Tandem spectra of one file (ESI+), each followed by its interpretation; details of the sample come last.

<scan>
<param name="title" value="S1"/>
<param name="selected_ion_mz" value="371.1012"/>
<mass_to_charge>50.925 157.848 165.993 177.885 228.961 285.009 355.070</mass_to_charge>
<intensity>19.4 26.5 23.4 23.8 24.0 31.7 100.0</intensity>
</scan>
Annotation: Reads as siloxane background ion. This scan alone may not settle the call. It comes off at 1726 s. CE 23.

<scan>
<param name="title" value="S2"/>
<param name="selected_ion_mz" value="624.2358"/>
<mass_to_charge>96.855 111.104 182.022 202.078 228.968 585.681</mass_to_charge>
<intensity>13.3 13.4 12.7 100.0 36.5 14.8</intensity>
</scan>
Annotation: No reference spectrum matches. Formula: undetermined. It comes off at 1583 s. CE 23.

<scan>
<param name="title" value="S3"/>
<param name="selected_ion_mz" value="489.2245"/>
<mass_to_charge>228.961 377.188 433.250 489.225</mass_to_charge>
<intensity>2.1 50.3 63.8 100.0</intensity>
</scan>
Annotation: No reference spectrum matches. Formula: undetermined. The spectrum may be mixed. It comes off at 1655 s. CE 23.

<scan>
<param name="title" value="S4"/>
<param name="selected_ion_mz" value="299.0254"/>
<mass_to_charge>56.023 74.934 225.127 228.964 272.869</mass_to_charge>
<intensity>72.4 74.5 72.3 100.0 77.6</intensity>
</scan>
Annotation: Reads as inorganic or metal-containing ion. The spectrum may be mixed. It comes off at 1782 s. CE 23.

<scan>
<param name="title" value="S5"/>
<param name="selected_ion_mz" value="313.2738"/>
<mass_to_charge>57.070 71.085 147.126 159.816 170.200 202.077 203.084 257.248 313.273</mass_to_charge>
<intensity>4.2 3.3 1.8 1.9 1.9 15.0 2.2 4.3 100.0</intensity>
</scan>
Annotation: Composition C19H37O3+; not identified further. This scan alone may not settle the call. It comes off at 1614 s. CE 23.

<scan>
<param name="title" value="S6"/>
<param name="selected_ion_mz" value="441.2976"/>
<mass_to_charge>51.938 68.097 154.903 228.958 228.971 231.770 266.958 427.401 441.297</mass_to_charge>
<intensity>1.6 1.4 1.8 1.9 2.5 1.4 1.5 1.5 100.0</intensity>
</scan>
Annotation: Ion formula probably C26H42NaO4+. This ion alone may not settle the call. The spectrum may be mixed. It comes off at 1666 s. CE 23.

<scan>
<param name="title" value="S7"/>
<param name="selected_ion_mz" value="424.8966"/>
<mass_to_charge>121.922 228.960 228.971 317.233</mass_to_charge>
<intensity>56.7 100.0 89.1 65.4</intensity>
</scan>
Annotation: Reads as inorganic or metal-containing ion. The spectrum may be mixed. It comes off at 1785 s. CE 23.

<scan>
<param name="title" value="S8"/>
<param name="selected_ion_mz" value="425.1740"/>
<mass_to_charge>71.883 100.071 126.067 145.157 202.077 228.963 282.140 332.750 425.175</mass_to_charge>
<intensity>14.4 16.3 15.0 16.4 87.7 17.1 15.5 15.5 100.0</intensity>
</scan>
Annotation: Ion formula probably C28H25O4+. Possibly formed in the source. The spectrum may be mixed. It comes off at 1584 s. CE 23.
Peaks:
202.077 C16H10+•
282.140 C22H18+•
425.175 C28H25O4+ (precursor)

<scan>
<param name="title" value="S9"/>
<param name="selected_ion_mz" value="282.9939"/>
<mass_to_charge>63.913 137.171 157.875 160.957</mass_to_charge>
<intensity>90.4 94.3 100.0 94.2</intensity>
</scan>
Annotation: Reads as inorganic or metal-containing ion. The spectrum may be mixed. It comes off at 1569 s. CE 23.

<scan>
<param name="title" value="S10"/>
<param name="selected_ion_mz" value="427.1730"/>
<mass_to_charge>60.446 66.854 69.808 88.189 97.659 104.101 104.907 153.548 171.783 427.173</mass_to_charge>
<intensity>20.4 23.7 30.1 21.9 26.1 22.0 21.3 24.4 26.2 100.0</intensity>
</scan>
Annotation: Ion formula probably C22H28NaO7+. This ion alone may not settle the call. Much of the strong signal is not assigned to this ion. It comes off at 1733 s. CE 23.

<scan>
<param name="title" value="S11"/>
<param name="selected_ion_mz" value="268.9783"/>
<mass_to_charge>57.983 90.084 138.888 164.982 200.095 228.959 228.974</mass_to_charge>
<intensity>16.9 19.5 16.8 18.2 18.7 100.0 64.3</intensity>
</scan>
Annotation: Reads as inorganic or metal-containing ion. It comes off at 1508 s. CE 23.

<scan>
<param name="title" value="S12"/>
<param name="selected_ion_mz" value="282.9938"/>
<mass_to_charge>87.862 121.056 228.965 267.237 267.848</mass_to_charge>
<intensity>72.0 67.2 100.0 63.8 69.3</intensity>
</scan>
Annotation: Reads as inorganic or metal-containing ion. The spectrum may be mixed. It comes off at 1508 s. CE 23.

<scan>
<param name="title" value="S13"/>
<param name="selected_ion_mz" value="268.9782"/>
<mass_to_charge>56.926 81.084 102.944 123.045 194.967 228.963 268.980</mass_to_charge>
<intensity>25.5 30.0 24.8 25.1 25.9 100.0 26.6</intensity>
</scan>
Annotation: Reads as inorganic or metal-containing ion. It comes off at 1710 s. CE 23.

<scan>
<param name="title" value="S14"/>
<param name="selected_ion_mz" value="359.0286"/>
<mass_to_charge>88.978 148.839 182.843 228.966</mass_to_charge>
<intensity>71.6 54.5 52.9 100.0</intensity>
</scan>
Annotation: Reads as inorganic or metal-containing ion. The spectrum may be mixed. It comes off at 1703 s. CE 23.

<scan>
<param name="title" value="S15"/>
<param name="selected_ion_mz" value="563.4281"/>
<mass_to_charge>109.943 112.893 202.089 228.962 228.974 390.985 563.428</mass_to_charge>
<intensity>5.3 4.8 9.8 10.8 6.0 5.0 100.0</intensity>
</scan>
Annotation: Ion formula probably C32H60NaO6+. This ion alone may not settle the call. It comes off at 1665 s. CE 23.

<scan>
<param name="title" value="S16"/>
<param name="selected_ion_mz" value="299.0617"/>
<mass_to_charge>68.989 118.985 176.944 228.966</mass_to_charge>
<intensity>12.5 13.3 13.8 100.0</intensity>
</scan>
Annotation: Reads as inorganic or metal-containing ion. The spectrum may be mixed. It comes off at 1488 s. CE 23.

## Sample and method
Sample origin: Homo sapiens
MS platform: Thermo Orbitrap Exploris 240
Time: 48 hours post infection
Material: cultured fibroblast cells
Strain: HFF-hTERT fibroblasts
Treatment: HCMV infection (TB40/E-GFP)
This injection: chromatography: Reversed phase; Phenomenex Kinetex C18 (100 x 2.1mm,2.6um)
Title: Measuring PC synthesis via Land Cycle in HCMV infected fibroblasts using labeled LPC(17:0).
